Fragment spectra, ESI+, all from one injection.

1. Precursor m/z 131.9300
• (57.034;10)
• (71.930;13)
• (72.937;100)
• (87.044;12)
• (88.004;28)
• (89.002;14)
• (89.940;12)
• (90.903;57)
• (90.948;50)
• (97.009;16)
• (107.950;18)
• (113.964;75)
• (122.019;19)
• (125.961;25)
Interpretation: Likely inorganic or metal-containing ion. (p = 0.80). Observed at 520 s.

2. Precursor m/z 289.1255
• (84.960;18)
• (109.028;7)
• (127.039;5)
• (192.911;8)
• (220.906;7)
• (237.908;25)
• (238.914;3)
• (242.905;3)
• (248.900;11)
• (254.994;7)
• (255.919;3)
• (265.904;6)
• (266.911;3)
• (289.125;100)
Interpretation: Ion formula C11H22NaO7+; adduct and structure open. Another ion of the same compound would help confirm this. Observed at 519 s.

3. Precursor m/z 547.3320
• (73.029;25) C3H5O2+
• (87.044;10) C4H7O2+
• (89.060;100) C4H9O2+
• (105.002;5)
• (133.086;38) C6H13O3+
• (171.054;5)
• (177.112;10) C8H17O4+
• (197.934;4)
Interpretation: [M+H]+ of C24H50O13, probably dodecaethylene glycol, OCCOCCOCCOCCOCCOCCOCCOCCOCCOCCOCCOCCO. Likely class: Organooxygen compounds. (p = 0.82). Observed at 523 s.
Structure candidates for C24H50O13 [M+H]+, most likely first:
dodecaethylene glycol, OCCOCCOCCOCCOCCOCCOCCOCCOCCOCCOCCOCCO 82%
other 18%

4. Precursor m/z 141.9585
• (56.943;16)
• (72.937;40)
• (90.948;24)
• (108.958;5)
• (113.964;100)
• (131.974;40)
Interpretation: Likely inorganic or metal-containing ion. (p = 0.80). Observed at 530 s.

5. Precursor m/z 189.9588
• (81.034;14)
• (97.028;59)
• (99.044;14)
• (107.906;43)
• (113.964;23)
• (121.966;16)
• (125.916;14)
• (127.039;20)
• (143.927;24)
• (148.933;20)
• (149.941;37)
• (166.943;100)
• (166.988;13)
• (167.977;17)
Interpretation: Likely inorganic or metal-containing ion. (p = 0.80). Observed at 525 s.

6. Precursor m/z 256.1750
• (84.960;9)
• (87.044;9) C4H7O2+
• (88.047;5)
• (89.060;100) C4H9O2+
• (133.086;60) C6H13O3+
• (151.096;6) C6H15O4+
• (177.112;7) C8H17O4+
• (186.924;4)
• (195.123;4) C8H19O5+
• (204.935;16)
• (215.971;6)
• (232.929;5)
• (233.938;6)
• (239.149;58) C10H23O6+
Interpretation: Tentatively pentaethylene glycol, OCCOCCOCCOCCOCCO (C10H22O6, [M+NH4]+). Likely class: Organooxygen compounds. (p = 0.60). Observed at 521 s.
Structure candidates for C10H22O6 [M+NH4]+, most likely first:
pentaethylene glycol, OCCOCCOCCOCCOCCO 60%
other 40%

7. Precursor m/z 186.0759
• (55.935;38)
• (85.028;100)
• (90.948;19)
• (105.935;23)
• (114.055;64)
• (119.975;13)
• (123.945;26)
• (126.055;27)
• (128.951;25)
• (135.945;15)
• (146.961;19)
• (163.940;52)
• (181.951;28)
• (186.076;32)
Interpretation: Ion formula C8H12NO4+; adduct and structure open. Another ion of the same compound would help confirm this. Some main peaks are unassigned, so the spectrum may be mixed. Observed at 526 s.

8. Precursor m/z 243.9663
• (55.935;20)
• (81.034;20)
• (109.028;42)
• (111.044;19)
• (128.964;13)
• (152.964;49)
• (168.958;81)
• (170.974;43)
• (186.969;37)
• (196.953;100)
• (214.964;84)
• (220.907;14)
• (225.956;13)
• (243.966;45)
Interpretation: Likely inorganic or metal-containing ion. (p = 0.80). Observed at 528 s.

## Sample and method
Source given for the study: environmental samples
Acquired on: Q Exactive
Preparation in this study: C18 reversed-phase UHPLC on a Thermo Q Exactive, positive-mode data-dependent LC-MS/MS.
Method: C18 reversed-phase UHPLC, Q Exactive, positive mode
Title: EMP 500 Metabolomics
Tags: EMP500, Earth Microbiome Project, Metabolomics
